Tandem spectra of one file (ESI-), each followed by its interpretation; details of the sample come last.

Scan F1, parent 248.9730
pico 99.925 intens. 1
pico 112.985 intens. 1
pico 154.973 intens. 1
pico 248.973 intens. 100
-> Reads as inorganic or metal-containing ion. A better scan would help confirm this. It comes off at 19.6 min. Collision energy 25.

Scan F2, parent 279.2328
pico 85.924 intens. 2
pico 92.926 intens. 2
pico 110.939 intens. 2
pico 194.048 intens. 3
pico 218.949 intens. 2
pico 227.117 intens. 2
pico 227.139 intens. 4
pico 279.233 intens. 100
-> Ion formula probably C18H31O2-. A better scan would help confirm this. It comes off at 19.6 min. Collision energy 25.

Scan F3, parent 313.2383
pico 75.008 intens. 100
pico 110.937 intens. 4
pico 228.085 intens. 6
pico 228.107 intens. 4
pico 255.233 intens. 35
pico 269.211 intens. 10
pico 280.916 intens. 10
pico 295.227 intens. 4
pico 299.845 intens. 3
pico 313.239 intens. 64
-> Ion C18H33O4-, likely [M-H]- of C18H34O4; structure open. It comes off at 19.6 min. Collision energy 25.

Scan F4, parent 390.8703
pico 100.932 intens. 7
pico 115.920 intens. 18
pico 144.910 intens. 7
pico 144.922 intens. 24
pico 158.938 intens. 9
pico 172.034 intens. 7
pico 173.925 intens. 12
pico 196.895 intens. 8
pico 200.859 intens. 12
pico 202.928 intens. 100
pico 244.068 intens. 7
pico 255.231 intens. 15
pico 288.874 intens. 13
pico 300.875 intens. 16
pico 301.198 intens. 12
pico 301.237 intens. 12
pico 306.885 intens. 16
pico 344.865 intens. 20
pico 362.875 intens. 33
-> Reads as inorganic or metal-containing ion. It comes off at 19.6 min. Collision energy 25.

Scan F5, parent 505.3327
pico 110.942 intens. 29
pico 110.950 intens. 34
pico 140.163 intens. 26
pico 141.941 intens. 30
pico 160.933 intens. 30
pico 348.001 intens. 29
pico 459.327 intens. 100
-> Ion formula probably C33H45O4-. Much of the strong signal is not assigned to this ion. It comes off at 19.7 min. Collision energy 25.

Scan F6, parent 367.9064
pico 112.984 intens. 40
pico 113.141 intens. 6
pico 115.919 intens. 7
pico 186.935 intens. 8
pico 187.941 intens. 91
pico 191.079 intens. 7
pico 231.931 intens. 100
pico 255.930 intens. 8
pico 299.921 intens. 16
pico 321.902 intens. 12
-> Reads as inorganic or metal-containing ion. It comes off at 19.7 min. Collision energy 25.

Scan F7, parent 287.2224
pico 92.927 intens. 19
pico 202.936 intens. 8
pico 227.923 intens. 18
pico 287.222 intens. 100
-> Ion formula probably C16H31O4-. May be an in-source fragment. It comes off at 19.7 min. Collision energy 25.

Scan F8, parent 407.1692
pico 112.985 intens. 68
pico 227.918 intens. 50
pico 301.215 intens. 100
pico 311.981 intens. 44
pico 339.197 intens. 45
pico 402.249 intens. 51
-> Ion formula C19H26F3O6-; adduct and structure open. Another ion of the same compound would help confirm this. Much of the strong signal is not assigned to this ion. It comes off at 19.7 min. Collision energy 25.

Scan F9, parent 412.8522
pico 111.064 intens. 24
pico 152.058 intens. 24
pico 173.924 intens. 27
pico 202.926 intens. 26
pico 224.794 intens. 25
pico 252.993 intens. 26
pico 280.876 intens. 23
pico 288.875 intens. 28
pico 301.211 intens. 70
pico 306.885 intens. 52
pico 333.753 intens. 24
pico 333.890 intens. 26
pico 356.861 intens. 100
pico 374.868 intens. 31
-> Reads as inorganic or metal-containing ion. It comes off at 19.7 min. Collision energy 25.

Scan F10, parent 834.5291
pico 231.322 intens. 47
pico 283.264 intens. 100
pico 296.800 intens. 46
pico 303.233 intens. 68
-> Ion formula probably C46H77NO10P-. Class: Glycerophospholipids. It comes off at 19.7 min. Collision energy 25.
Fragment ions: m/z 283.264 C18H35O2- | m/z 303.233 C20H31O2-

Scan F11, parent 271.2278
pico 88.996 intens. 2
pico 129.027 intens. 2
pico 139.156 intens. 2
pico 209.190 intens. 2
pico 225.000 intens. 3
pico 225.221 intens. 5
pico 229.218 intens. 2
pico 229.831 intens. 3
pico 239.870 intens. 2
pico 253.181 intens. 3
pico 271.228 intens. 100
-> Ion formula C16H31O3-; adduct and structure open. It comes off at 19.7 min. Collision energy 25.

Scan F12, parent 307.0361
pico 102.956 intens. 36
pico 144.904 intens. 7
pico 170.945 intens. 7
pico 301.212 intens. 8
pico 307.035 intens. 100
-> Reads as inorganic or metal-containing ion. The spectrum may be mixed. It comes off at 19.8 min. Collision energy 25.

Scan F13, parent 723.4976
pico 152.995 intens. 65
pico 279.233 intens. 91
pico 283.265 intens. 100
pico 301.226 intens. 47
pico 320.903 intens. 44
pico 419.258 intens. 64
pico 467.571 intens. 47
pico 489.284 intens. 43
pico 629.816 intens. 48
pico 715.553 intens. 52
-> Ion formula C41H72O8P-; adduct and structure open. It comes off at 19.8 min. Collision energy 25.

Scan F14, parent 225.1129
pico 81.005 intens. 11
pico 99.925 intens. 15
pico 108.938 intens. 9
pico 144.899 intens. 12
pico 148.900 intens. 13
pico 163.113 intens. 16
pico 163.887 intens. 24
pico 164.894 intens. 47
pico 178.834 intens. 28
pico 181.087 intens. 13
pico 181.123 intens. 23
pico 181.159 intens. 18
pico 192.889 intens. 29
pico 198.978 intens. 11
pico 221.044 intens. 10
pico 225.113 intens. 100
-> Precursor loses CO2 to 181.123. The spectrum may be mixed. It comes off at 19.9 min. Collision energy 25.

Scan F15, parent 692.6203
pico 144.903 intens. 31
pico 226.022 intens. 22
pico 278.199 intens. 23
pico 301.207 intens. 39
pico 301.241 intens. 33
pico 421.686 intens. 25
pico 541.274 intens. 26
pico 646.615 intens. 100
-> Ion formula probably C43H82NO5-. It comes off at 19.9 min. Collision energy 25.

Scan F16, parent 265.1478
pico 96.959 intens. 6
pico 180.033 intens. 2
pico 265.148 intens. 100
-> Likely Dodecyl sulfate, CCCCCCCCCCCCOS(=O)(=O)O or a close isomer (C12H26O4S, [M-H]-). A better scan would help confirm this. It comes off at 19.9 min. Collision energy 25.
Fragment ions: m/z 96.959 HO4S- | m/z 265.148 C12H25O4S- (precursor)
Structure candidates for C12H26O4S [M-H]-, most likely first: Dodecyl sulfate, CCCCCCCCCCCCOS(=O)(=O)O 79% | other 21%

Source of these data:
Source: Mus musculus
MS platform: Thermo Q Exactive Plus Orbitrap
Study design: Hepatic lipidomics in mice tests how overexpressed LBP (LBP knock-in) changes liver lipid composition on normal or 16-week high-fat diet. A second set compares wild-type mice after 24 h fasting with and without 3 h N-acetylcysteine treatment.
Sample: method: negative mode, reversed phase C18; material: liver; treatment: 24 h fasting, no NAC; genotype: wild type; chromatography: Reversed phase; ACQUITY UPLC CSH C18 (100 x 2.1mm,1.7um)
Data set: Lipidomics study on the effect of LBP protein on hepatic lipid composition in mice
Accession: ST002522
